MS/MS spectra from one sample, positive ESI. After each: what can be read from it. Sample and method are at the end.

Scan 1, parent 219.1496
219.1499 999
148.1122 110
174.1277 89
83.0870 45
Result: Ion C13H19N2O+, likely [M+H]+ of C13H18N2O; structure open. Confidence 0.86. Observed at 108 s.
Fragment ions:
- m/z 219.1499 C13H19N2O+ precursor
- m/z 174.1277 C12H16N+ loss of CH3NO
- m/z 148.1122 C10H14N+ loss of C3H5NO

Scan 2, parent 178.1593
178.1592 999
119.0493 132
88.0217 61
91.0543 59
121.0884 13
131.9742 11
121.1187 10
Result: Ion formula probably C12H20N+. Observed at 114 s.

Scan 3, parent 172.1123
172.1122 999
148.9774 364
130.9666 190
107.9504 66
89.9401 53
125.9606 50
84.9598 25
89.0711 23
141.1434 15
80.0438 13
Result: Likely inorganic or metal-containing ion. Confidence 0.80. Observed at 127 s.

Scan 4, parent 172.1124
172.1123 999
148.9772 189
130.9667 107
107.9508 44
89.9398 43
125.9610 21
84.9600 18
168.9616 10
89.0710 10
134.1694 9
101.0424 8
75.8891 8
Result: Likely inorganic or metal-containing ion. Confidence 0.80. Observed at 121 s.

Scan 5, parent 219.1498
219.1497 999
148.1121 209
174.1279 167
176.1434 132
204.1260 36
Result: Ion C13H19N2O+, likely [M+H]+ of C13H18N2O; structure open. Confidence 0.72. Observed at 118 s.
Fragment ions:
- m/z 219.1497 C13H19N2O+ precursor
- m/z 204.1260 C12H16N2O+•
- m/z 176.1434 C12H18N+ loss of HNCO
- m/z 174.1279 C12H16N+ loss of CH3NO
- m/z 148.1121 C10H14N+ loss of C3H5NO

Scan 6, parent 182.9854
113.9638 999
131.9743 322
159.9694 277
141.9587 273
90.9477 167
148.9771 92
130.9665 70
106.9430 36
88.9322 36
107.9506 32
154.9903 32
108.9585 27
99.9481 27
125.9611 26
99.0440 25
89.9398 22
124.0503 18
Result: Likely inorganic or metal-containing ion. Confidence 0.80. Observed at 263 s.

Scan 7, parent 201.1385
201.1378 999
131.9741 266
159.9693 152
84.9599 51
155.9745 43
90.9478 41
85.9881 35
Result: Likely inorganic or metal-containing ion. Confidence 0.80. Observed at 115 s.

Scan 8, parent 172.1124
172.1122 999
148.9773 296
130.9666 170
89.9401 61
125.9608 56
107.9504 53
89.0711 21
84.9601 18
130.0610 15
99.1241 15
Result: Likely inorganic or metal-containing ion. Confidence 0.80. Observed at 116 s.

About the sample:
Species: Cucumis melo
MS platform: q-exactive
Treatment: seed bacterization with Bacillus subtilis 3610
Material: root
Time: 45 days plant
Study: Bacterized plants 2 - control and 3610
Tags: Bacillus, melon
Accession: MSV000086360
